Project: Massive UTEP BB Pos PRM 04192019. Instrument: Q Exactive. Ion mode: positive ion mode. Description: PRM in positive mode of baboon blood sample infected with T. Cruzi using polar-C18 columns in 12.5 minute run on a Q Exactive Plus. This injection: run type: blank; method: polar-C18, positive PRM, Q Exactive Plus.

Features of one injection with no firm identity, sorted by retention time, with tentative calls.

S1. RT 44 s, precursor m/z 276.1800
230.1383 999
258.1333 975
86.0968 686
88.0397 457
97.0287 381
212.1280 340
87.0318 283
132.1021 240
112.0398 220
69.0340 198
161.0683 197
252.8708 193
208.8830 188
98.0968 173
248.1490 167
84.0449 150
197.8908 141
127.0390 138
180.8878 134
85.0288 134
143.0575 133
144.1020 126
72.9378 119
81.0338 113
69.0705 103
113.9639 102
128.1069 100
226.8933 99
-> Likely inorganic or metal-containing ion. This scan alone may not settle the call. Confidence 0.78.

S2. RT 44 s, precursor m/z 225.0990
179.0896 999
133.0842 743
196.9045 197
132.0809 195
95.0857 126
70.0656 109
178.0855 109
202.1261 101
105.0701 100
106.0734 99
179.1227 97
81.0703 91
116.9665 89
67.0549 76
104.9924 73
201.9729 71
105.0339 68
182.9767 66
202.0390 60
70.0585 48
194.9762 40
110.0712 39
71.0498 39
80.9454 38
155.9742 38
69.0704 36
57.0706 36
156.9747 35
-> Likely inorganic or metal-containing ion. This scan alone may not settle the call. Confidence 0.78.

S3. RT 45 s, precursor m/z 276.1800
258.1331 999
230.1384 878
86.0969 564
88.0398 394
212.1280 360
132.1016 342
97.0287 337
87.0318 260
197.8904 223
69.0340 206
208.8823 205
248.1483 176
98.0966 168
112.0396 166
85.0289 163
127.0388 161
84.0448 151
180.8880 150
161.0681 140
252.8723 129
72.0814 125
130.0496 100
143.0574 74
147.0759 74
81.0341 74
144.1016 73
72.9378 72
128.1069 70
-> Likely inorganic or metal-containing ion. This scan alone may not settle the call. Confidence 0.78.

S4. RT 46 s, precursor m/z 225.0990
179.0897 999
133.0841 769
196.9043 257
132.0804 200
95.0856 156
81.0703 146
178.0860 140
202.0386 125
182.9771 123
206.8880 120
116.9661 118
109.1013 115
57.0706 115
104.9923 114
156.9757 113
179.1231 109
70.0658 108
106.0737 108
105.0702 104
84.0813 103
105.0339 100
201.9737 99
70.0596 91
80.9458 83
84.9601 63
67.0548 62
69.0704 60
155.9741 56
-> Likely inorganic or metal-containing ion. This scan alone may not settle the call. Confidence 0.78.

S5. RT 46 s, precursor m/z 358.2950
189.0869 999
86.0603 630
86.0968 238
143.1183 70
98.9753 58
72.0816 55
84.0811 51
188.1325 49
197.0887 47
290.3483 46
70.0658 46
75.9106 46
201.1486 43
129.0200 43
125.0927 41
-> Best ion formula, uncertain: C20H40NO4+. This spectrum alone may not be enough to confirm it. Some main peaks are unassigned, so the spectrum may be mixed.

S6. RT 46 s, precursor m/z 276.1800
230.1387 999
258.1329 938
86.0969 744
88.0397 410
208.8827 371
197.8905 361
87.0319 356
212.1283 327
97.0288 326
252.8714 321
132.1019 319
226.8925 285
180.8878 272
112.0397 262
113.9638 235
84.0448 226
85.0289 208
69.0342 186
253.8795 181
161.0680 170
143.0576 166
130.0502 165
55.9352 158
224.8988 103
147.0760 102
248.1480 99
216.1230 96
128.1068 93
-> Likely inorganic or metal-containing ion. This scan alone may not settle the call. Confidence 0.78.

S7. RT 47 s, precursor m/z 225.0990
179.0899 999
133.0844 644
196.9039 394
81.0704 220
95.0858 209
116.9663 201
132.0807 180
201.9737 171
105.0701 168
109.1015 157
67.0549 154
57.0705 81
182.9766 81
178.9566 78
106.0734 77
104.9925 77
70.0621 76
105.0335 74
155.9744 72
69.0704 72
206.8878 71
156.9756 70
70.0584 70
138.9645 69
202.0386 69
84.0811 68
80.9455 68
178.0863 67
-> Likely inorganic or metal-containing ion. This scan alone may not settle the call. Confidence 0.78.

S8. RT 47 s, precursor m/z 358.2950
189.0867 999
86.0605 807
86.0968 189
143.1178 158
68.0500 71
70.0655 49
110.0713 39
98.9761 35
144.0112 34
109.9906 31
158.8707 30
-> Low-mass fragments fit 86.0968 C5H12N+, 86.0605 C4H8NO+, 68.0500 C4H6N+. Possible markers: 86.0968 (leucine or isoleucine immonium). No formula scored well. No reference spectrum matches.

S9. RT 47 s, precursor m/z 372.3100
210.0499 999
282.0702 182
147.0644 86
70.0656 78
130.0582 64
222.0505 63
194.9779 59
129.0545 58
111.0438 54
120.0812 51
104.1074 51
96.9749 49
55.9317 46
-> Low-mass fragments fit 120.0812 C8H10N+, 104.1074 C5H14NO+, 70.0656 C4H8N+. No formula scored well. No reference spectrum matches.

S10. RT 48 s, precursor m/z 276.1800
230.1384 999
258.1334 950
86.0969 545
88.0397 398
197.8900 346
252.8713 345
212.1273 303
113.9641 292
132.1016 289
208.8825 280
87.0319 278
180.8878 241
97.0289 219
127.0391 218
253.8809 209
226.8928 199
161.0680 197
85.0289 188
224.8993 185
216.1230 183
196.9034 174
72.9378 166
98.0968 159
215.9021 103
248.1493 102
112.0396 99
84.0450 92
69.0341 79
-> Likely inorganic or metal-containing ion. This scan alone may not settle the call. Confidence 0.78.

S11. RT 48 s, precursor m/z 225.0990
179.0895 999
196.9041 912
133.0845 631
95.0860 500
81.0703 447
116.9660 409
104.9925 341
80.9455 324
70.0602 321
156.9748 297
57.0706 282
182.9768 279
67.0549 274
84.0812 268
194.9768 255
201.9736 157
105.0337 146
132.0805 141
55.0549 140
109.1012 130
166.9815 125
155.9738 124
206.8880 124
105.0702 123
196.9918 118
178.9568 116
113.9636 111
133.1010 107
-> Likely inorganic or metal-containing ion. This scan alone may not settle the call. Confidence 0.78.

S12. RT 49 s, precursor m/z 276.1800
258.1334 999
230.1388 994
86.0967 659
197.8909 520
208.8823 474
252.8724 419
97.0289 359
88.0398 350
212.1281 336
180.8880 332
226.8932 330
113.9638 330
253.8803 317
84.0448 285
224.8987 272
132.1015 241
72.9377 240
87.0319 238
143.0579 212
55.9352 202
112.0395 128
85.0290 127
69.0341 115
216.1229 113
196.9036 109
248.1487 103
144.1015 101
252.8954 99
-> Likely inorganic or metal-containing ion. This scan alone may not settle the call. Confidence 0.78.

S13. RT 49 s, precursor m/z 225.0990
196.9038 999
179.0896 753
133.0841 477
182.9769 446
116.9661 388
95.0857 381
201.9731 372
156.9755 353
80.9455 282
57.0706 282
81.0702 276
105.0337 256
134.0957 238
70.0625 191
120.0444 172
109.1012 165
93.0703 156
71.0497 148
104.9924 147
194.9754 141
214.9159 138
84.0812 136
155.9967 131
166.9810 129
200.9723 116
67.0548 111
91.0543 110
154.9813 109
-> Likely inorganic or metal-containing ion. This scan alone may not settle the call. Confidence 0.78.

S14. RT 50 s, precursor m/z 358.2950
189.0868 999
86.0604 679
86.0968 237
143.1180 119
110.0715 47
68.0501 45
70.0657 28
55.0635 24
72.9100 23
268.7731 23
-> Low-mass fragments fit 86.0968 C5H12N+, 86.0604 C4H8NO+. Possible markers: 86.0968 (leucine or isoleucine immonium). No formula scored well. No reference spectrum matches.

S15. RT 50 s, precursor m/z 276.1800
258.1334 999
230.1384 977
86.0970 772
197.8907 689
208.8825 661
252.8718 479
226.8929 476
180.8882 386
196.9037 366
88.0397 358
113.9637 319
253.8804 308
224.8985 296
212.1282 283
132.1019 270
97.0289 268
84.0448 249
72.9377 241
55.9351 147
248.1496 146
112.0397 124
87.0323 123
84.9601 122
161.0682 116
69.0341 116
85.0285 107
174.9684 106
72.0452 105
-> Likely inorganic or metal-containing ion. This scan alone may not settle the call. Confidence 0.78.

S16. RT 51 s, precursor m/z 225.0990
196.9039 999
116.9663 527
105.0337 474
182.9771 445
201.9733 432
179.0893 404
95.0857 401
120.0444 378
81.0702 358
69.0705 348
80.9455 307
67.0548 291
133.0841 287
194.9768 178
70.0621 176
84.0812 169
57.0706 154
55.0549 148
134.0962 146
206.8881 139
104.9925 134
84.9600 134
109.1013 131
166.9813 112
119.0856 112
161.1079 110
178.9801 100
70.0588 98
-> Likely inorganic or metal-containing ion. This scan alone may not settle the call. Confidence 0.78.

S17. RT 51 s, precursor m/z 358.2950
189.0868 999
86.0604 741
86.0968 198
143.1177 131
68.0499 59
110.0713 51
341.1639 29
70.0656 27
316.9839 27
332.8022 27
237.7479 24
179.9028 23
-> Low-mass fragments fit 86.0968 C5H12N+, 86.0604 C4H8NO+, 68.0499 C4H6N+. Possible markers: 86.0968 (leucine or isoleucine immonium). No formula scored well. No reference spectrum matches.

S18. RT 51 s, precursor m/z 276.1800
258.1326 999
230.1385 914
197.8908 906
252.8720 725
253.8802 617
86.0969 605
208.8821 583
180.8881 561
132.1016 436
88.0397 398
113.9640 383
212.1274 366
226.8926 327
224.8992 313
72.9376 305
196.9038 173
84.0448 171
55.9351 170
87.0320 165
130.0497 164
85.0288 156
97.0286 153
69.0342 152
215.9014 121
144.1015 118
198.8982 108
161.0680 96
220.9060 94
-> Likely inorganic or metal-containing ion. This scan alone may not settle the call. Confidence 0.78.

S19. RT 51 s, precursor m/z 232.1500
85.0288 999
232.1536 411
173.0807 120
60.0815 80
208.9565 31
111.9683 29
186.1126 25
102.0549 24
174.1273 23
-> Low-mass fragments fit 60.0815 C3H10N+. No formula scored well. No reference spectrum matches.
